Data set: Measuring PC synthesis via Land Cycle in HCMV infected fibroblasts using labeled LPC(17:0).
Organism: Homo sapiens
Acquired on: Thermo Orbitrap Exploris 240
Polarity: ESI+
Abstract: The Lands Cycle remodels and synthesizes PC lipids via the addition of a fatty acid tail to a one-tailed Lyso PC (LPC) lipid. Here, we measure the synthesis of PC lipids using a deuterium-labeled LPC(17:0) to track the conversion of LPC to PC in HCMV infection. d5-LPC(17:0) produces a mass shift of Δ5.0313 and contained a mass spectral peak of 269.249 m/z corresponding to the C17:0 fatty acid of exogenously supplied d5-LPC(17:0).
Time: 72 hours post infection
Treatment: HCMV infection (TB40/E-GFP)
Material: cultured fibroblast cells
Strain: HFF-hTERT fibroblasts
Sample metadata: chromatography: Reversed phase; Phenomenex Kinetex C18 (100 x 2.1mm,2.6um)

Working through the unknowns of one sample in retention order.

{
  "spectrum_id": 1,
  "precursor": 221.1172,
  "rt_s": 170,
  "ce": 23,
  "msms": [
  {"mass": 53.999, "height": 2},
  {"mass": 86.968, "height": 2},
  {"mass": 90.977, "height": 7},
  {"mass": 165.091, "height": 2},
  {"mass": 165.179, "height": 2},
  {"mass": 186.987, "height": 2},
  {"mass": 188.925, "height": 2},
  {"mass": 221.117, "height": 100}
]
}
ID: Tentative composition C13H17O3+. This scan alone may not settle the call.

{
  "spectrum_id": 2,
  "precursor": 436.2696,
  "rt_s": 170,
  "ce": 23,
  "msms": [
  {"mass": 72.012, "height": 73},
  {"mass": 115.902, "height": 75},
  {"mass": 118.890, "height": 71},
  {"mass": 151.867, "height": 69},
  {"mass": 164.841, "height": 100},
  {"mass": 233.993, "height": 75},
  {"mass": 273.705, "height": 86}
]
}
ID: Tentative composition C24H38NO6+. Another ion of the same compound would help confirm this. Some main peaks are unassigned, so the spectrum may be mixed.

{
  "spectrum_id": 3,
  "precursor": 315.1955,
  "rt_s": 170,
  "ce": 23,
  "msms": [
  {"mass": 50.076, "height": 2},
  {"mass": 64.045, "height": 2},
  {"mass": 65.082, "height": 2},
  {"mass": 87.992, "height": 2},
  {"mass": 111.930, "height": 2},
  {"mass": 140.841, "height": 2},
  {"mass": 187.112, "height": 15, "assignment": "C13H15O+"},
  {"mass": 269.190, "height": 4, "assignment": "C19H25O+ (loss of CH2O2)"},
  {"mass": 315.195, "height": 100, "assignment": "C20H27O3+ (precursor)"}
]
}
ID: Tentatively CC(C)c1ccc2c(c1)C(=O)CC1C(C)(C(=O)O)CCCC21C (C20H26O3, [M+H]+). Class: Prenol lipids.
Candidates for C20H26O3 [M+H]+, with the chance of each: 57% CC(C)c1ccc2c(c1)C(=O)CC1C(C)(C(=O)O)CCCC21C | 43% something else

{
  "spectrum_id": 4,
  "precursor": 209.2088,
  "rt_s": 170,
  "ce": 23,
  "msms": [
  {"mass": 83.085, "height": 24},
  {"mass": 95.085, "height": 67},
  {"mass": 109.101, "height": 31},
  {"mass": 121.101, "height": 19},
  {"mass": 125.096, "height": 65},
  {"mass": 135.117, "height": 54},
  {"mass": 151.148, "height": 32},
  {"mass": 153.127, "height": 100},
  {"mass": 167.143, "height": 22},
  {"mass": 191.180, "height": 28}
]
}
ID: Tentative composition C14H26N+. The selected precursor is its M+1 isotope peak. The spectrum may be mixed.

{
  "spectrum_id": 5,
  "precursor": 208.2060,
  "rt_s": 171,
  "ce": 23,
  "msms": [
  {"mass": 95.085, "height": 1, "assignment": "C7H11+"},
  {"mass": 107.086, "height": 1, "assignment": "C8H11+"},
  {"mass": 124.112, "height": 2, "assignment": "C8H14N+ (loss of C6H12)"},
  {"mass": 125.096, "height": 1},
  {"mass": 135.117, "height": 3, "assignment": "C10H15+ (loss of C4H11N)"},
  {"mass": 151.148, "height": 1, "assignment": "C11H19+ (loss of C3H7N)"},
  {"mass": 152.143, "height": 1, "assignment": "C10H18N+ (loss of C4H8)"},
  {"mass": 153.128, "height": 2},
  {"mass": 191.179, "height": 2, "assignment": "C14H23+ (loss of NH3)"},
  {"mass": 208.206, "height": 100, "assignment": "C14H26N+ (precursor)"}
]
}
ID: C14H26N+; most likely C14H25N as [M+H]+. No structure assigned.
Candidates for C14H25N [M+H]+, with the chance of each: 10% tetradec-7-enenitrile, CCCCCCC=CCCCCCC#N | 90% something else

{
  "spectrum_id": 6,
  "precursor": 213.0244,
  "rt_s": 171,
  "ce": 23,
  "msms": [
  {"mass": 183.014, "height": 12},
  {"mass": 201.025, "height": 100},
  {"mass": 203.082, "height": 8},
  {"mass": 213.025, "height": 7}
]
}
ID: Precursor loses CH2O to 183.014. Ranked ion formulas (unconfirmed): C9H10ClN2S+ (60% of fragment height); C6H13O4S2+ (67% of fragment height). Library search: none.

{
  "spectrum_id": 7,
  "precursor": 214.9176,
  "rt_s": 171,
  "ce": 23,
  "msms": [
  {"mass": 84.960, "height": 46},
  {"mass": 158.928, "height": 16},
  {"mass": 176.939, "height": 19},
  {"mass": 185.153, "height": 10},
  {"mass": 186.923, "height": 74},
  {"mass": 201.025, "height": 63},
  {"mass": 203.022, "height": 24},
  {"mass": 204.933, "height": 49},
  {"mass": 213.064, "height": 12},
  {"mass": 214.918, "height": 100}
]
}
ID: Likely inorganic or metal-containing ion.

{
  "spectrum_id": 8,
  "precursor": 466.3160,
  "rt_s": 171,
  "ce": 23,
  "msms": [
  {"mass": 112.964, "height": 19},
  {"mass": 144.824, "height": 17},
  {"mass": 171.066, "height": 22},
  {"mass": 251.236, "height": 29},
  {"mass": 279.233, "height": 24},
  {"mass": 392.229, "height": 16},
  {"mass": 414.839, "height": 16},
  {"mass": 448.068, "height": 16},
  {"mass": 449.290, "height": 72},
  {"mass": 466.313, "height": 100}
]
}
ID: Precursor loses NH3 to 449.290. No formula scored well. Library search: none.

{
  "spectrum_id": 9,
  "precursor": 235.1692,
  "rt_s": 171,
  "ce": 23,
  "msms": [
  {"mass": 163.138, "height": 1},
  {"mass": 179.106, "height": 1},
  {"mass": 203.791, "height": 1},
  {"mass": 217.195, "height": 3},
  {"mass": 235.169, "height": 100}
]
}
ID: Tentative composition C15H23O2+.

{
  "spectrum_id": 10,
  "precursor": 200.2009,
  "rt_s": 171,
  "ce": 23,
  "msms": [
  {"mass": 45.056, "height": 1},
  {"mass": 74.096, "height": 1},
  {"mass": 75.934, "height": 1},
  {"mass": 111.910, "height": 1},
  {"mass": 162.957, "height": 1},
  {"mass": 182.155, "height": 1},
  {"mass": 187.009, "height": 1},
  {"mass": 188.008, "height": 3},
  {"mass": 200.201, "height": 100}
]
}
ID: Tentative composition C12H26NO+.

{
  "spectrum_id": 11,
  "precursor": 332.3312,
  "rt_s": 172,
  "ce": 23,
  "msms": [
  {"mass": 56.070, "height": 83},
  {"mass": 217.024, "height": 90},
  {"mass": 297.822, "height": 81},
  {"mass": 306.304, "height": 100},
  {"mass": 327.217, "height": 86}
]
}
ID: Tentative composition C23H42N+. Some main peaks are unassigned, so the spectrum may be mixed.

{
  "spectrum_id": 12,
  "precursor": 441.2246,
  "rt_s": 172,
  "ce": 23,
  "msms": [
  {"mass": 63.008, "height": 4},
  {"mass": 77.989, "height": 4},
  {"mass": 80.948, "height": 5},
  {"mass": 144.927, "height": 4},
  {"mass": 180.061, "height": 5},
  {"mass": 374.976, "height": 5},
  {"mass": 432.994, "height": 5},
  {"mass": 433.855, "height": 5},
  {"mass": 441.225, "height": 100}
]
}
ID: Tentative composition C24H34NaO6+. This scan alone may not settle the call.

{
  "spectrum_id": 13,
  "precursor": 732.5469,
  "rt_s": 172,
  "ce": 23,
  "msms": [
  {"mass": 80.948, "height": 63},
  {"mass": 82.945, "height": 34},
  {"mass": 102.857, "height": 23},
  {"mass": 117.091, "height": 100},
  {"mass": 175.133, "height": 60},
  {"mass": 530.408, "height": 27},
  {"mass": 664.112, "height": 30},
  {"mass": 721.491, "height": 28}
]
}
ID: Tentative composition C36H78NO13+. This scan alone may not settle the call.

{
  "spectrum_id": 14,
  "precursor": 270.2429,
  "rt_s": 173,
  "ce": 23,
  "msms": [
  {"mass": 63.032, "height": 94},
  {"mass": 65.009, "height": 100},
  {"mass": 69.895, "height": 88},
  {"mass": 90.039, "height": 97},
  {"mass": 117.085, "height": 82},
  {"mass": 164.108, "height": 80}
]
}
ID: Tentative composition C16H32NO2+. Some main peaks are unassigned, so the spectrum may be mixed.

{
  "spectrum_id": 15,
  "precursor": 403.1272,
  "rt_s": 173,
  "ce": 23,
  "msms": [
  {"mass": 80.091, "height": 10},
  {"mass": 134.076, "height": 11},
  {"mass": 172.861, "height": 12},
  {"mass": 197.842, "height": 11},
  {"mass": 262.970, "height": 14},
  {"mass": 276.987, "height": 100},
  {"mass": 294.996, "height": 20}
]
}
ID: Likely metal adduct ion.

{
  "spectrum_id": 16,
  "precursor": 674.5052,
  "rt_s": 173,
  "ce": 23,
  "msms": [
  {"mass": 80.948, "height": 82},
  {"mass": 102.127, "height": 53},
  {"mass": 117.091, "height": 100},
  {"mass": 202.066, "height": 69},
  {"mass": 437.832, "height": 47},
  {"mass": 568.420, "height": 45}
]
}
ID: Tentative composition C33H72NO12+. This scan alone may not settle the call.

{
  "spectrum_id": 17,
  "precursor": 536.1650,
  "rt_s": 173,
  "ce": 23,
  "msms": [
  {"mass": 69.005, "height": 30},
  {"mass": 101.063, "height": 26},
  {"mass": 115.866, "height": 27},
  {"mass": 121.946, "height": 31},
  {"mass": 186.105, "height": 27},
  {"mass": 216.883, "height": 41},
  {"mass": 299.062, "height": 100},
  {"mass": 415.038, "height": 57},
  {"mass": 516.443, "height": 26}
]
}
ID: Likely siloxane background ion. This scan alone may not settle the call.

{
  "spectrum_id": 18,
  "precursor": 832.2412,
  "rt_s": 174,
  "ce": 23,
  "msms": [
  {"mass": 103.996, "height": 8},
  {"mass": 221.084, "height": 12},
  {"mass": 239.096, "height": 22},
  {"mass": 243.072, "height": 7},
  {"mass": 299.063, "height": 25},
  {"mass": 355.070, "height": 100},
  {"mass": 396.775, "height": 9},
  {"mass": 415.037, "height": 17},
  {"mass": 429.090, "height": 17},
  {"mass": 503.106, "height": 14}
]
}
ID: Likely siloxane background ion.

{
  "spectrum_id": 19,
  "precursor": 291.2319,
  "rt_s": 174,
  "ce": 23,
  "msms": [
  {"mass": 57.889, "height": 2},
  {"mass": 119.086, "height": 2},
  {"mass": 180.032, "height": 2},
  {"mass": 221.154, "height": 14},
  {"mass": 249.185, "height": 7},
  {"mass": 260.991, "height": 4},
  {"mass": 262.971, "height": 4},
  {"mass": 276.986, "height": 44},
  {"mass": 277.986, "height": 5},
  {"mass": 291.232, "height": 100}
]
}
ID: Tentative composition C19H31O2+. This scan alone may not settle the call. The spectrum may be mixed.

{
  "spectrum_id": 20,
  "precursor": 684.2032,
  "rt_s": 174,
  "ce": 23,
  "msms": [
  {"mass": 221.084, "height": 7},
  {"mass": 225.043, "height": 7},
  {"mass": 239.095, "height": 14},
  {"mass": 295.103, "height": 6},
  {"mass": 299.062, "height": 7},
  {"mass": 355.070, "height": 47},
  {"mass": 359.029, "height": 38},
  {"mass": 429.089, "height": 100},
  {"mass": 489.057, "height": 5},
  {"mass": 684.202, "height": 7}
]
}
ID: Likely siloxane background ion.

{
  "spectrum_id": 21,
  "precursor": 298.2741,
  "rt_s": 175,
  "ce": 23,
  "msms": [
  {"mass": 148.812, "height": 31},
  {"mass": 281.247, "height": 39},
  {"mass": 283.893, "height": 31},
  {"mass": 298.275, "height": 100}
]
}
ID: The ion is C18H36NO2+.

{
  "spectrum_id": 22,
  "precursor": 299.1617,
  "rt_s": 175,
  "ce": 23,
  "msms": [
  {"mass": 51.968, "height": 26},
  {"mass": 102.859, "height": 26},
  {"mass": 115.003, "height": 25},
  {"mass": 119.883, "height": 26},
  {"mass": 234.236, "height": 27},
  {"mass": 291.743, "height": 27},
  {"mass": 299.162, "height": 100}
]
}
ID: Tentative composition C17H24NaO3+. Another ion of the same compound would help confirm this. The spectrum may be mixed.

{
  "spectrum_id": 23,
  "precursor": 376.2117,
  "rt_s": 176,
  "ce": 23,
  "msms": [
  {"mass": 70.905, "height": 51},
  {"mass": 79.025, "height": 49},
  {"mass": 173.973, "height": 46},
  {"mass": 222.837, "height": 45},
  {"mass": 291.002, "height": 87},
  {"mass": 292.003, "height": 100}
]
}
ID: Tentative composition C21H30NO5+. Another ion of the same compound would help confirm this. Some main peaks are unassigned, so the spectrum may be mixed.

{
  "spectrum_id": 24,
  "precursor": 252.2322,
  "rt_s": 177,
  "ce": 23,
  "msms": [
  {"mass": 75.047, "height": 7},
  {"mass": 147.127, "height": 9},
  {"mass": 217.195, "height": 25, "assignment": "C16H25+ (loss of H2O + NH3)"},
  {"mass": 235.206, "height": 21, "assignment": "C16H27O+ (loss of NH3)"},
  {"mass": 252.232, "height": 100, "assignment": "C16H30NO+ (precursor)"}
]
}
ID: The ion is C16H30NO+. This scan alone may not settle the call.

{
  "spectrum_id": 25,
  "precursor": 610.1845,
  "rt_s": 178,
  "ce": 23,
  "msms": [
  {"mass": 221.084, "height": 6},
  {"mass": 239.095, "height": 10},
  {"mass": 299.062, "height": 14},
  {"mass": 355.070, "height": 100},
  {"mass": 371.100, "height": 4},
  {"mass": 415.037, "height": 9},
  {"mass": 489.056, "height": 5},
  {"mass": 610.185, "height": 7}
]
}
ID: Likely siloxane background ion.

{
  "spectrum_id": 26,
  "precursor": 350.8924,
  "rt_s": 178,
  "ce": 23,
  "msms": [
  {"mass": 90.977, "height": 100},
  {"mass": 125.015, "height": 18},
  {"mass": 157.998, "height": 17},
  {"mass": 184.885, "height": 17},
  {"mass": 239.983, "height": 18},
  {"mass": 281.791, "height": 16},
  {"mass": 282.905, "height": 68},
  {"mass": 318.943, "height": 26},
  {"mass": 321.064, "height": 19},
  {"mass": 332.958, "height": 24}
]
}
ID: Likely inorganic or metal-containing ion.

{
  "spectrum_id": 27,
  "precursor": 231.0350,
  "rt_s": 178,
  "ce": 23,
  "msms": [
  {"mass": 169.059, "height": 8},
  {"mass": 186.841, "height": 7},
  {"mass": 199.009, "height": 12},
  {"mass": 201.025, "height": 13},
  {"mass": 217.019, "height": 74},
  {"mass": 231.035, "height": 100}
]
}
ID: Likely metal adduct ion.

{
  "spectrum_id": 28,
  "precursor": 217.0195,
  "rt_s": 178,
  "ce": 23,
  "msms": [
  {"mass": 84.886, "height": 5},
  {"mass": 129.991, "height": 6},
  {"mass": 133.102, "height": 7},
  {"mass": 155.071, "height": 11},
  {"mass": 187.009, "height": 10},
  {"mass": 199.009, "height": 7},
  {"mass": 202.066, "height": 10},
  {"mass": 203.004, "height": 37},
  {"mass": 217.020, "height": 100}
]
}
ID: Precursor loses H2O to 199.009, CH2O to 187.009. No formula scored well. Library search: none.

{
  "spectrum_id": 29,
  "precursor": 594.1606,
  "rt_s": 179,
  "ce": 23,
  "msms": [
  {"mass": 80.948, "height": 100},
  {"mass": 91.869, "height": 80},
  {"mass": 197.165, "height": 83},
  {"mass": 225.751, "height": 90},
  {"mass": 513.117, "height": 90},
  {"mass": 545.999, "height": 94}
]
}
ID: Tentative composition C30H28NO12+. This scan alone may not settle the call. Some main peaks are unassigned, so the spectrum may be mixed.

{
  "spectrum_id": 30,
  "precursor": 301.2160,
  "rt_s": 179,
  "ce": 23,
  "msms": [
  {"mass": 50.048, "height": 5},
  {"mass": 187.111, "height": 10, "assignment": "C13H15O+"},
  {"mass": 301.216, "height": 100, "assignment": "C20H29O2+ (precursor)"}
]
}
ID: Tentative composition C20H29O2+. This scan alone may not settle the call.

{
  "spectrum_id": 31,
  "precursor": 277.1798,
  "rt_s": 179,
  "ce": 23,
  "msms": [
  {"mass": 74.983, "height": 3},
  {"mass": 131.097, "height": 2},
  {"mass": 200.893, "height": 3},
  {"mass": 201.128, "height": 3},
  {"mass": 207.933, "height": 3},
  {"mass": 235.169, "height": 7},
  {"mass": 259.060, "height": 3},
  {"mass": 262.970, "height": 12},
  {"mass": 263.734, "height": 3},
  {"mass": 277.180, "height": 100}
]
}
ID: Tentative composition C17H25O3+. This scan alone may not settle the call.

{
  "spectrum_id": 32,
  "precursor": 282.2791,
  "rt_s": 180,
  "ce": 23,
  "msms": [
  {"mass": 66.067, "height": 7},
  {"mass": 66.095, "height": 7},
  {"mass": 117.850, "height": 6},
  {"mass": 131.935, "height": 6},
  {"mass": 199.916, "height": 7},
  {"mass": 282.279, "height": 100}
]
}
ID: Tentative composition C18H36NO+. The spectrum may be mixed.

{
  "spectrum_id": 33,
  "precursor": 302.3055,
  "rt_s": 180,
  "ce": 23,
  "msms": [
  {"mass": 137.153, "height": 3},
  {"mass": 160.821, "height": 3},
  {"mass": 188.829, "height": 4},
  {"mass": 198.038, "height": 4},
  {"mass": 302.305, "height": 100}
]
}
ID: Tentative composition C18H40NO2+.

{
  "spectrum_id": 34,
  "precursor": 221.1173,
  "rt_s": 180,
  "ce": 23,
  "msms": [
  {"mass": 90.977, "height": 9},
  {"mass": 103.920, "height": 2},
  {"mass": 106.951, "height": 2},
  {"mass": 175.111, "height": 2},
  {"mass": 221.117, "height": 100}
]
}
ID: Tentative composition C13H17O3+. This scan alone may not settle the call.
